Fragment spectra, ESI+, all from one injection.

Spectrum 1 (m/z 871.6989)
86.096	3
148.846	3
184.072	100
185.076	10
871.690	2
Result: Lipid PC 42:2 (C50H96NO8P, [M+H]+); chains and positions are not fixed. What was isolated is the M+1 isotope of that ion. Retention time: 16.5 min. Energy setting: 27.

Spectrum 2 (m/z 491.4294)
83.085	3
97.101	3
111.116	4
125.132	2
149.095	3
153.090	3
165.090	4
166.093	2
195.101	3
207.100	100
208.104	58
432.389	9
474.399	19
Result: [M+NH4]+ of C31H52O3; a weak lead is alpha-TOCHOPHERYL ACETATE, CC(=O)Oc1c(C)c(C)c2c(c1C)CCC(C)(CCCC(C)CCCC(C)CCCC(C)C)O2 or something close to it. Likely class: Prenol lipids. What was isolated is the M+1 isotope of that ion. Retention time: 16.5 min. Energy setting: 27.

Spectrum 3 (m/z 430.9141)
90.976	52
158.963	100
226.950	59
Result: Reads as inorganic or metal-containing ion. Retention time: 16.5 min. Energy setting: 27.

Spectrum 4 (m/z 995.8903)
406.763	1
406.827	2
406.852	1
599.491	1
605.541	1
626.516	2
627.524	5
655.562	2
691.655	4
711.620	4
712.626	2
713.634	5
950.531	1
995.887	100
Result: Tentative composition C63H118NaO6+. Retention time: 16.6 min. Energy setting: 27.

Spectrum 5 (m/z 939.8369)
97.100	3 C7H13+
136.964	2
142.131	2
319.069	2
337.055	2
493.543	3
599.496	8 C39H67O4+
633.577	2 C41H77O4+
657.573	3 C43H77O4+
661.608	4 C43H81O4+
665.638	2 C43H85O4+
683.590	6 C45H79O4+
800.512	2
939.829	100 C61H111O6+ precursor
Result: Tentative composition C61H111O6+. Retention time: 16.6 min. Energy setting: 27.

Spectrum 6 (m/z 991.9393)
95.085	15 C7H11+
97.101	13 C7H13+
265.251	13 C18H33O+
577.515	20
578.518	21
605.544	48
606.549	62
634.581	17
662.611	21
689.639	33
690.643	65
691.652	51 C45H87O4+
692.657	100
718.674	25
Result: Tentative composition C62H123N2O6+. Another ion of the same compound would help confirm this. Retention time: 16.6 min. Energy setting: 27.

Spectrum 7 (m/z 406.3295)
148.825	2
148.836	3
148.847	4
148.857	2
360.295	2
360.321	100 C22H43NNaO+ (loss of CH2O2)
360.347	3
406.327	62 C23H45NNaO3+ precursor
Result: Tentative composition C23H45NNaO3+. This scan alone may not settle the call. Retention time: 16.6 min. Energy setting: 27.
Chance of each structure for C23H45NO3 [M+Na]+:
- 0.14 Serinolamide A, CCCCCCCCCCCCCC=CCCC(=O)N(C)C(CO)COC
- 0.86 none of these

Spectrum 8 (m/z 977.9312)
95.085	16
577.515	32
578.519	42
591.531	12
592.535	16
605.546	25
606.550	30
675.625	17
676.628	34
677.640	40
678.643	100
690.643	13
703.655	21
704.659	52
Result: Tentative composition C62H122NO6+. Retention time: 16.6 min. Energy setting: 27.

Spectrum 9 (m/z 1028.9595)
81.069	9 C6H9+
95.085	20 C7H11+
97.100	10 C7H13+
109.101	9 C8H13+
263.235	8 C18H31O+
409.031	9
409.058	9
573.481	8 C37H65O4+
601.514	100 C39H69O4+
603.531	13 C39H71O4+
629.546	12 C41H73O4+
729.670	64 C48H89O4+
731.687	100 C48H91O4+
733.702	9 C48H93O4+
Result: Tentative composition C66H126NO6+. Retention time: 16.6 min. Energy setting: 27.

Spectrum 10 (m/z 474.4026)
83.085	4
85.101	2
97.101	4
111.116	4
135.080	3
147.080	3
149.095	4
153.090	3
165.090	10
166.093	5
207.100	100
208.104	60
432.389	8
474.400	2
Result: [M+H]+ of C31H52O3; a weak lead is alpha-TOCHOPHERYL ACETATE, CC(=O)Oc1c(C)c(C)c2c(c1C)CCC(C)(CCCC(C)CCCC(C)CCCC(C)C)O2 or something close to it. What was isolated is the M+1 isotope of that ion. Retention time: 16.6 min. Energy setting: 27.

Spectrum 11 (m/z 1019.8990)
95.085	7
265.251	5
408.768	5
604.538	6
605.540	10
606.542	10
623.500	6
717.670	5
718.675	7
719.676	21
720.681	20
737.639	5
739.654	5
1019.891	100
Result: The ion is C65H120NaO6+. This scan alone may not settle the call. Retention time: 16.6 min. Energy setting: 27.

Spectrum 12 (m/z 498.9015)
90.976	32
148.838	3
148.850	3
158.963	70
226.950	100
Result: Reads as inorganic or metal-containing ion. Retention time: 16.6 min. Energy setting: 27.

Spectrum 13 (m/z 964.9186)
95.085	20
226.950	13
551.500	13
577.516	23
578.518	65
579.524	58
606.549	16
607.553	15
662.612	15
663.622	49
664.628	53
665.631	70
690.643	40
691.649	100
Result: The ion is C61H120NO6+. What was isolated is the M+2 isotope of that ion. Retention time: 16.6 min. Energy setting: 27.

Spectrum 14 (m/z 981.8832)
109.096	3
109.100	3 C8H13+
216.922	2
226.950	3
238.044	2
338.742	2
523.670	2
577.513	2
599.497	3 C37H68NaO4+
607.307	2
677.639	3
699.622	4
725.637	4 C46H86NaO4+
981.875	100 C62H118NaO6+ precursor
Result: Tentative composition C62H118NaO6+. Retention time: 16.6 min. Energy setting: 27.

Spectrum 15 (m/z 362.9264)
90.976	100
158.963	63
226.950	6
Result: Likely salt cluster ion: C5H5O10Na6+. Retention time: 16.6 min. Energy setting: 27.

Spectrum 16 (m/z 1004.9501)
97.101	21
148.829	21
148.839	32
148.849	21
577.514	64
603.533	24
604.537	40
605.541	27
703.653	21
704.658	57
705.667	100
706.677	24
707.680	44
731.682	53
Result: The ion is C64H124NO6+. Likely class: Glycerolipids. What was isolated is the M+2 isotope of that ion. Retention time: 16.6 min. Energy setting: 27.

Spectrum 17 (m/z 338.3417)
81.070	45 C6H9+
83.085	67 C6H11+
95.085	71 C7H11+
97.101	81 C7H13+
109.101	41 C8H13+
111.116	37 C8H15+
114.091	33 C6H12NO+
121.101	44 C9H13+
135.116	51 C10H15+
149.059	55
149.132	47 C11H17+ (loss of C11H27NO)
303.302	56 C22H39+ (loss of H2O + NH3)
321.313	53 C22H41O+ (loss of NH3)
338.340	100 C22H44NO+ precursor
Result: Ion C22H44NO+, likely [M+H]+ of C22H43NO; structure open. Likely class: Fatty Acyls. Retention time: 16.6 min. Energy setting: 27.

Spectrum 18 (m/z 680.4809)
439.202	6 C26H32O4P+
495.263	70 C30H40O4P+ (loss of C12H27N)
551.325	100 C34H48O4P+ (loss of C8H19N)
607.388	81 C38H56O4P+ (loss of C4H11N)
663.450	31 C42H64O4P+ (loss of NH3)
Result: Likely Tris(2,4-di-tert-butylphenyl)phosphate, CC(C)(C)c1ccc(OP(=O)(Oc2ccc(C(C)(C)C)cc2C(C)(C)C)Oc2ccc(C(C)(C)C)cc2C(C)(C)C)c(C(C)(C)C)c1 or a close isomer (C42H63O4P, [M+NH4]+). Likely class: Organic phosphoric acids and derivatives. Retention time: 16.6 min. Energy setting: 27.
Chance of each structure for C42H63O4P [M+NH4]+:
- 0.41 Tris(2,4-di-tert-butylphenyl)phosphate, CC(C)(C)c1ccc(OP(=O)(Oc2ccc(C(C)(C)C)cc2C(C)(C)C)Oc2ccc(C(C)(C)C)cc2C(C)(C)C)c(C(C)(C)C)c1
- 0.04 tris(3,5-ditert-butylphenyl) phosphate, CC(C)(C)c1cc(OP(=O)(Oc2cc(C(C)(C)C)cc(C(C)(C)C)c2)Oc2cc(C(C)(C)C)cc(C(C)(C)C)c2)cc(C(C)(C)C)c1
- 0.55 none of these

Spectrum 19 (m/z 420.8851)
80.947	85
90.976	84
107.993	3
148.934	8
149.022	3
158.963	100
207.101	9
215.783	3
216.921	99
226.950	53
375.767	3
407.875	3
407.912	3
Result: Reads as inorganic or metal-containing ion. Retention time: 16.6 min. Energy setting: 27.

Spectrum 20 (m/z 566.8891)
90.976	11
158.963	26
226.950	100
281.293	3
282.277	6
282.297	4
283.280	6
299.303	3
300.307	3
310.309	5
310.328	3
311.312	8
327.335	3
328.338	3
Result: Likely salt cluster ion: C8O8F12Na5+. Retention time: 16.6 min. Energy setting: 27.

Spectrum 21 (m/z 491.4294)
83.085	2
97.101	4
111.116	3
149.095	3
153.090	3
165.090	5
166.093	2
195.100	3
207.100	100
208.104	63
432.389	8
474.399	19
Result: [M+NH4]+ of C31H52O3; a weak lead is alpha-TOCHOPHERYL ACETATE, CC(=O)Oc1c(C)c(C)c2c(c1C)CCC(C)(CCCC(C)CCCC(C)CCCC(C)C)O2 or something close to it. Likely class: Prenol lipids. What was isolated is the M+1 isotope of that ion. Retention time: 16.7 min. Energy setting: 27.

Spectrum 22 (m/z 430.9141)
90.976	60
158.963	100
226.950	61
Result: Reads as inorganic or metal-containing ion. Retention time: 16.7 min. Energy setting: 27.

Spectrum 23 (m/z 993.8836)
603.530	5
606.551	6
607.554	8
608.557	5
625.514	9 C39H70NaO4+
689.642	7
690.644	4
691.649	9 C43H88NaO4+
692.653	11
693.662	10
694.664	8
711.621	12
720.680	4
993.875	100 C63H118NaO6+ precursor
Result: Tentative composition C63H118NaO6+. Retention time: 16.7 min. Energy setting: 27.

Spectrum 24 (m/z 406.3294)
360.321	100 C22H43NNaO+ (loss of CH2O2)
360.347	3
406.326	68 C23H45NNaO3+ precursor
Result: Tentative composition C23H45NNaO3+. This scan alone may not settle the call. Retention time: 16.7 min. Energy setting: 27.
Chance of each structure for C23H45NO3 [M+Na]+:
- 0.12 Serinolamide A, CCCCCCCCCCCCCC=CCCC(=O)N(C)C(CO)COC
- 0.88 none of these

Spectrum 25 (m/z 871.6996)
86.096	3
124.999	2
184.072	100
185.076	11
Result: Lipid PC 42:2 (C50H96NO8P, [M+H]+); chains and positions are not fixed. What was isolated is the M+1 isotope of that ion. Retention time: 16.7 min. Energy setting: 27.

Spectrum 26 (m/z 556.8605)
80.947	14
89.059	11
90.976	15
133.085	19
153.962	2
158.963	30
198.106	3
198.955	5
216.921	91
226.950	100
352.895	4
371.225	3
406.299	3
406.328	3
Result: Reads as inorganic or metal-containing ion. Retention time: 16.7 min. Energy setting: 27.

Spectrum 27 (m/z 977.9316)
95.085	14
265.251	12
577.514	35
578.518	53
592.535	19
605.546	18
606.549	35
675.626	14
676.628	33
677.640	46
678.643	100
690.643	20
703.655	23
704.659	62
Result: The ion is C62H122NO6+. Likely class: Glycerolipids. What was isolated is the M+1 isotope of that ion. Retention time: 16.7 min. Energy setting: 27.

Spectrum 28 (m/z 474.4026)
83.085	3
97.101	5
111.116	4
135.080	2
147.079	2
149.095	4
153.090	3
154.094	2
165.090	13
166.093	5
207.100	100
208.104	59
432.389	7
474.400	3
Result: [M+H]+ of C31H52O3; a weak lead is alpha-TOCHOPHERYL ACETATE, CC(=O)Oc1c(C)c(C)c2c(c1C)CCC(C)(CCCC(C)CCCC(C)CCCC(C)C)O2 or something close to it. What was isolated is the M+1 isotope of that ion. Retention time: 16.7 min. Energy setting: 27.

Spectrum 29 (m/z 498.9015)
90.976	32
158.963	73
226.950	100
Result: Likely salt cluster ion: C7H3O10F6Na6+. Retention time: 16.7 min. Energy setting: 27.

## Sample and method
Source: Helicoverpa armigera
MS platform: Thermo Fusion Tribrid Orbitrap
Treatment: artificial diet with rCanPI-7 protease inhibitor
Medium: artificial diet
Material: whole larvae
Method: positive mode
Time: early response (0.5-6 h)
Sample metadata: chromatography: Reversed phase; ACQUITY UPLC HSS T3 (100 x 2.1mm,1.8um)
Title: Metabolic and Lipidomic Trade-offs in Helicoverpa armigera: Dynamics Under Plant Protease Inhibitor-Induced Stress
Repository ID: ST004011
